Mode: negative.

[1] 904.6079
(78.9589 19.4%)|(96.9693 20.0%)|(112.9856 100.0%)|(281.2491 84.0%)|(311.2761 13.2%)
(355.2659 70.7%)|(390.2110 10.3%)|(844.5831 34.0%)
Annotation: Ion formula C51H87NO10P-; adduct and structure open. The spectrum may be mixed. Elutes at 17.3 min. CE 30.

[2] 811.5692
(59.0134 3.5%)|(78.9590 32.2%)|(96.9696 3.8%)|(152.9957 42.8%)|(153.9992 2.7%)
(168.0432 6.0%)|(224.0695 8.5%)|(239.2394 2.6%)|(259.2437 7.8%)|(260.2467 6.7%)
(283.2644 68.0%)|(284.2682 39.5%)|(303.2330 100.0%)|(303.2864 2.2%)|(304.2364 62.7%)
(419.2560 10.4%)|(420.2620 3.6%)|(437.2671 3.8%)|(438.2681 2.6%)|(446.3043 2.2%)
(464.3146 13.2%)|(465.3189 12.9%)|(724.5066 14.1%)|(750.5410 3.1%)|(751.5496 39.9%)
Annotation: Likely the lipid PC O-36:5 (C44H80NO7P, [M+HCOO]-). The selected precursor is its M+1 isotope peak. The spectrum may be mixed. Elutes at 17.4 min. CE 30.

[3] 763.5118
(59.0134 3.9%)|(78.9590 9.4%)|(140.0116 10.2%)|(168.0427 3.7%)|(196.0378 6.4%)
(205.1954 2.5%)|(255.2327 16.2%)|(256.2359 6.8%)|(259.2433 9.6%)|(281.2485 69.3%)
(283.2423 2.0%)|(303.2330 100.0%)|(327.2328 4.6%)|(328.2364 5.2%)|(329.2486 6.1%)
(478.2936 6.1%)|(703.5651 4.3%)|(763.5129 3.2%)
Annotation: Likely the lipid PE 38:6 (C43H74NO8P, [M-H]-). The selected precursor is its M+1 isotope peak. Elutes at 17.5 min. CE 30.

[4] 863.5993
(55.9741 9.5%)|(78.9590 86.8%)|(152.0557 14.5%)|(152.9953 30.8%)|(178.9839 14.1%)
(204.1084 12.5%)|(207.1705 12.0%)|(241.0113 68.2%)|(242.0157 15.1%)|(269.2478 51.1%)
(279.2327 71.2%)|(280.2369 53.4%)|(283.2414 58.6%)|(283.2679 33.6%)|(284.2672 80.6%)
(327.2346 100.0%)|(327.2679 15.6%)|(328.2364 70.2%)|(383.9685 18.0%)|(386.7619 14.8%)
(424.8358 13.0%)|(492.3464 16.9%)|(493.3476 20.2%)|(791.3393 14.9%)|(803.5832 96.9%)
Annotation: Ion formula C49H85NO9P-; adduct and structure open. The selected precursor is its M+1 isotope peak. The spectrum may be mixed. Elutes at 17.3 min. CE 30.

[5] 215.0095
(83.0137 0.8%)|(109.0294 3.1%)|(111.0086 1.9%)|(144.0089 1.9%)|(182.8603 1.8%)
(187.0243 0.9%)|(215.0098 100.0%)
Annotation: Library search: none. Formula: undetermined. Elutes at 17.5 min. CE 30.

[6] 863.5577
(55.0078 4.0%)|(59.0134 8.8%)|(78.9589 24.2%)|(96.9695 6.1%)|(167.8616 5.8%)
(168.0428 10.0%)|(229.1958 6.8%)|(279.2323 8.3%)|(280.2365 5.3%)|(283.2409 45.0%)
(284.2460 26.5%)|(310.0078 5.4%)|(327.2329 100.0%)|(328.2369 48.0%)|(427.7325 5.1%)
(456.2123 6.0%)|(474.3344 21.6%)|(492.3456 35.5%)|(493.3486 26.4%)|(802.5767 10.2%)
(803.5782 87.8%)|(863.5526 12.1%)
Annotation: Tentative composition C45H82O13P-. The selected precursor is its M+2 isotope peak. The spectrum may be mixed. Elutes at 17.4 min. CE 30.

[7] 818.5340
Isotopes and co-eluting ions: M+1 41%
(78.9590 48.1%) (O3P-)|(96.9697 2.2%)|(134.9850 3.8%)|(152.9956 7.0%) (C3H6O5P-)|(267.2693 73.9%) (C18H35O-)
(267.2984 2.1%)|(279.2320 8.6%) (C18H31O2-)|(281.2490 7.3%) (C18H33O2-)|(403.2617 100.0%) (C21H40O5P-)|(403.3160 2.5%)
(421.2726 22.5%) (C21H42O6P-)|(731.5019 23.9%) (C43H72O7P- loss of C3H5NO2)
Annotation: Tentatively the lipid PS O-40:7 (C46H78NO9P, [M-H]-). Elutes at 17.3 min. CE 30.

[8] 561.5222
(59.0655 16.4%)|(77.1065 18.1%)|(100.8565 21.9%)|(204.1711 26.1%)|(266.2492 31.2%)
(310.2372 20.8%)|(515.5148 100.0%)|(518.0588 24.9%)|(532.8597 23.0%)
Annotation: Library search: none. Ranked ion formulas (unconfirmed): C32H69N2O5-, score 0.38. Elutes at 17.4 min. CE 30.

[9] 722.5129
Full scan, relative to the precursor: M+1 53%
(78.9589 2.6%)|(98.1298 2.1%)|(140.0122 4.2%) (C2H7NO4P-)|(143.9588 2.5%)|(191.0788 2.3%)
(196.0380 2.6%)|(239.2156 2.5%)|(255.2337 9.8%) (C16H31O2-)|(256.2352 4.0%)|(279.2328 100.0%) (C18H31O2-)
(301.2159 3.1%)|(327.1272 2.1%)|(370.9891 2.3%)|(460.2788 5.1%)|(582.7012 2.7%)
(722.5139 21.0%) (C41H73NO7P- precursor)
Annotation: Ion C41H73NO7P-, likely [M-H]- of C41H74NO7P; structure open. Elutes at 17.3 min. CE 30.

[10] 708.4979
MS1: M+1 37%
(96.8869 7.1%)|(241.9768 7.3%)|(303.2335 100.0%) (C20H31O2-)|(323.0354 7.6%)|(708.4934 13.4%) (C40H71NO7P- precursor)
Annotation: Tentative composition C40H71NO7P-. Elutes at 17.3 min. CE 30.

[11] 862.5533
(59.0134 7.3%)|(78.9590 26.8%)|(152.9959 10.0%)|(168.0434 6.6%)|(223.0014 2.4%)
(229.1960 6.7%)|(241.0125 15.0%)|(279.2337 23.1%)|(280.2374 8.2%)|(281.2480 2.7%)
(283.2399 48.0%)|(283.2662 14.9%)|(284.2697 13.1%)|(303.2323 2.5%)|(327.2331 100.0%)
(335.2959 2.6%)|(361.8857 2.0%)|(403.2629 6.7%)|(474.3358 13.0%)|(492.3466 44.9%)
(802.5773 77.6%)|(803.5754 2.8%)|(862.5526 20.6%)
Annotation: Ion formula C45H82O13P-; adduct and structure open. Class: Glycerophospholipids. The selected precursor is its M+1 isotope peak. The spectrum may be mixed. Elutes at 17.4 min. CE 30.

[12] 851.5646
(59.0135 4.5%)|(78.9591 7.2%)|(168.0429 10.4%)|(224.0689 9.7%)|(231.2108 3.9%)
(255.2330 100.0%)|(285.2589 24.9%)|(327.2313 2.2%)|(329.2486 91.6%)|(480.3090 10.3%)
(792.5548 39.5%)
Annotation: Likely the lipid PC 38:6 (C46H80NO8P, [M+HCOO]-). The selected precursor is its M+1 isotope peak. Elutes at 17.3 min. CE 30.

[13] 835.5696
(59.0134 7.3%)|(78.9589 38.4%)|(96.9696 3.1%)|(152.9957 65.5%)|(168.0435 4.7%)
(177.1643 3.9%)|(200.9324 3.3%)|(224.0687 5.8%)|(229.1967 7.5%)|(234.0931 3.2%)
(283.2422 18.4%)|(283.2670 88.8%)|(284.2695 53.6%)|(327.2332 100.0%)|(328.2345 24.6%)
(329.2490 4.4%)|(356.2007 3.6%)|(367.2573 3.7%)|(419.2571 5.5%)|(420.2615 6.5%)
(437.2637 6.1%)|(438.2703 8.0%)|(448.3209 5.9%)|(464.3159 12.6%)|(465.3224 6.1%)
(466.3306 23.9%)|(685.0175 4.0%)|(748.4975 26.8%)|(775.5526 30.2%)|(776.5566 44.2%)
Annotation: Ion C47H81NO9P-, likely [M-H]- of C47H82NO9P; structure open. The selected precursor is its M+1 isotope peak. The spectrum may be mixed. Elutes at 17.4 min. CE 30.

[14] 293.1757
(58.9206 2.2%)|(61.9842 2.7%)|(66.0571 2.5%)|(71.0136 2.9%)|(136.0893 5.4%)
(192.1161 6.2%)|(193.1598 30.1%) (C13H21O-)|(220.1467 46.4%) (C14H20O2-•)|(221.1547 100.0%) (C14H21O2- loss of C3H4O2)|(233.0089 6.0%)
(236.1053 92.8%) (C13H16O4-•)|(249.1864 13.6%) (C16H25O2- loss of CO2)|(293.1762 14.2%) (C17H25O4- precursor)
Annotation: [M-H]- of C17H26O4; probably CC(C)(C)C1=CC(O)(CCC(=O)O)C=C(C(C)(C)C)C1=O or a near isomer. Elutes at 17.4 min. CE 30.
Ranked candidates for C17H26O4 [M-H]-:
  CC(C)(C)C1=CC(O)(CCC(=O)O)C=C(C(C)(C)C)C1=O 0.44
  other 0.56

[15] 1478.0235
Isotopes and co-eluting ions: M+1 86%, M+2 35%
(140.0113 7.3%) (C2H7NO4P-)|(255.2329 76.5%) (C16H31O2-)|(303.2328 100.0%) (C20H31O2-)|(460.5508 7.9%)|(675.1273 8.9%)
(738.5033 16.1%)|(979.4762 9.1%)
Annotation: Likely the lipid PE 36:4 (C41H74NO8P, [2M-H]-). This ion alone may not settle the call. Elutes at 17.3 min. CE 30.

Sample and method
Acquired on: Thermo Q Exactive Orbitrap
Preparation in this study: Heart tissue (15 mg) extracted with 90% isopropanol, dried, reconstituted in acetonitrile/isopropanol/water with Splash Lipidomix standards. C18 reversed-phase UHPLC, Q Exactive Orbitrap, data-dependent MS/MS, positive and negative mode in separate runs.
Run details: run type: pooled QC; method: negative mode; treatment: Control Diet; material: Heart; chromatography: Reversed phase; Imtakt Cadenza CD-C18 (150 x 2.1mm, 3um)
Title: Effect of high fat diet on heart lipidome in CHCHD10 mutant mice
